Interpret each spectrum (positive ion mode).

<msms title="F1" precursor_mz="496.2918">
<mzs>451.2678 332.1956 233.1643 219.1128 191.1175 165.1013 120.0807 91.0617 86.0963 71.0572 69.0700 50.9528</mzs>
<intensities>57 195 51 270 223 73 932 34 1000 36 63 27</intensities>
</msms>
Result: Main product ions: 219.1128 C12H15N2O2+, 120.0807 C8H10N+, 86.0963 C5H12N+. Ion formula probably C27H38N5O4+. It comes off at 283 s.

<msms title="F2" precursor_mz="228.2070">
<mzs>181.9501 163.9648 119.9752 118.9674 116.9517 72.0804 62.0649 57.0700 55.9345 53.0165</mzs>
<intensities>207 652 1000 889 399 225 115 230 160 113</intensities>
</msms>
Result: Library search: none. No confident formula. Low-mass fragments fit 72.0804 C4H10N+, 57.0700 C4H9+. It comes off at 302 s.

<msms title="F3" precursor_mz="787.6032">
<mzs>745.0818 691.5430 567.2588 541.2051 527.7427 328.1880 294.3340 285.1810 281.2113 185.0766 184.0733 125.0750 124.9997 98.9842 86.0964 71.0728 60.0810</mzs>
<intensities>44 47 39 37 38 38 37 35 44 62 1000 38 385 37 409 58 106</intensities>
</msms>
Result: Composition C44H85NO8P+; not identified further. Class: Glycerophospholipids. The selected precursor is its M+1 isotope peak. It comes off at 518 s.

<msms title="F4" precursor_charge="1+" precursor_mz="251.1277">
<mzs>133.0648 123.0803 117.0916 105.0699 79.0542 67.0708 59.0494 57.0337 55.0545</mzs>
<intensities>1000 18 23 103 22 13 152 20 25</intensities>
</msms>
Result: Peaks explained: 133.0648 C9H9O+, 105.0699 C8H9+, 59.0494 C3H7O+. C14H19O4+; most likely C14H18O4 as [M+H]+. No structure assigned. It comes off at 440 s.

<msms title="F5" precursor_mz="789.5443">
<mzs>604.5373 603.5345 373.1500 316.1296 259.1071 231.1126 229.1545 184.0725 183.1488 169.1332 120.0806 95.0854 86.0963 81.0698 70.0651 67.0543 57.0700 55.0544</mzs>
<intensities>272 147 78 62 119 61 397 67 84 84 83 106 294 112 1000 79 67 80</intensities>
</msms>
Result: A weak lead: PS 36:2, C42H78NO10P, [M+H]+. The selected precursor is its M+1 isotope peak. It comes off at 337 s.

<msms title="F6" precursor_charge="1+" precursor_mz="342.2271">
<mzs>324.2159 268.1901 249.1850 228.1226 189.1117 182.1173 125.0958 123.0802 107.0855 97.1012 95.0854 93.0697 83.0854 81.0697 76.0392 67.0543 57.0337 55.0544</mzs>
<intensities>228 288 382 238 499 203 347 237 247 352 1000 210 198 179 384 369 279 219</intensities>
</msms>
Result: Fragments: 249.1850 C16H25O2+, 189.1117 C9H17O4+, 95.0854 C7H11+, 76.0392 C2H6NO2+. A weak lead: FA 16:2;O2 amide of glycine, C18H31NO5, [M+H]+. It comes off at 364 s.

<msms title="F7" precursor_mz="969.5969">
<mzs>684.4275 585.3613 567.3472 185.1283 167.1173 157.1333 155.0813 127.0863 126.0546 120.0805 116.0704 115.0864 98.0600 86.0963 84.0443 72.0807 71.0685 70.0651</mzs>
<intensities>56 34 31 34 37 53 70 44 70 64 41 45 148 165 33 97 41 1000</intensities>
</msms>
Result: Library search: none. No confident formula. Low-mass fragments fit 98.0600 C5H8NO+, 86.0963 C5H12N+, 70.0651 C4H8N+. It comes off at 292 s.

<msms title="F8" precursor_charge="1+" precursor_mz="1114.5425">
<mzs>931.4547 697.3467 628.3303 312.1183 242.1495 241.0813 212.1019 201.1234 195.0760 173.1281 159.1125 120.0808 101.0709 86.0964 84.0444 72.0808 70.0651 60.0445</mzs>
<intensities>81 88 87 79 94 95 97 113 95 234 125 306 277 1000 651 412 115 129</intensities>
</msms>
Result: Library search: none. No confident formula. Low-mass fragments fit 86.0964 C5H12N+, 84.0444 C4H6NO+, 72.0808 C4H10N+. It comes off at 282 s.

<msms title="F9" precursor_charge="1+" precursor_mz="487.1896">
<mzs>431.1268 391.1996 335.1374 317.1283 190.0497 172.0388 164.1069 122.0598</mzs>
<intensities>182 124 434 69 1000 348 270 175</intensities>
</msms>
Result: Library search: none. Ranked ion formulas (unconfirmed): C25H31N2O6S+ (100% of fragment height). Top candidate: [M+H]+ of C25H30N2O6S. Mass differences fit C4H8 to 431.1268. Low-mass fragments fit 164.1069 C10H14NO+, 122.0598 C7H8NO+. It comes off at 417 s.

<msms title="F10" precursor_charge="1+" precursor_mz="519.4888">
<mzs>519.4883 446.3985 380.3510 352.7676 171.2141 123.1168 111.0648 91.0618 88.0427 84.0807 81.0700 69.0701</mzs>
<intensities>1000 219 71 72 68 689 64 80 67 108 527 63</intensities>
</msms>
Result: Peaks explained: 446.3985 C29H52NO2+, 123.1168 C9H15+, 84.0807 C5H10N+, 81.0700 C6H9+. C33H63N2O2+; most likely C33H62N2O2 as [M+H]+. No structure assigned. It comes off at 491 s.
Candidates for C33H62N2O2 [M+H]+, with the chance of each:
CCCCCCCCCCCCCCCCCCCCC1CC(=O)N(C2CC(C)(C)NC(C)(C)C2)C1=O (in silico): 19%
CCCCCCCCCCC1(CCCCCCCCCC)CC(=O)N(C2CC(C)(C)NC(C)(C)C2)C1=O: 5%
none of these: 76%

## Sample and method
Source: Homo sapiens
Acquired on: Q Exactive
Sample: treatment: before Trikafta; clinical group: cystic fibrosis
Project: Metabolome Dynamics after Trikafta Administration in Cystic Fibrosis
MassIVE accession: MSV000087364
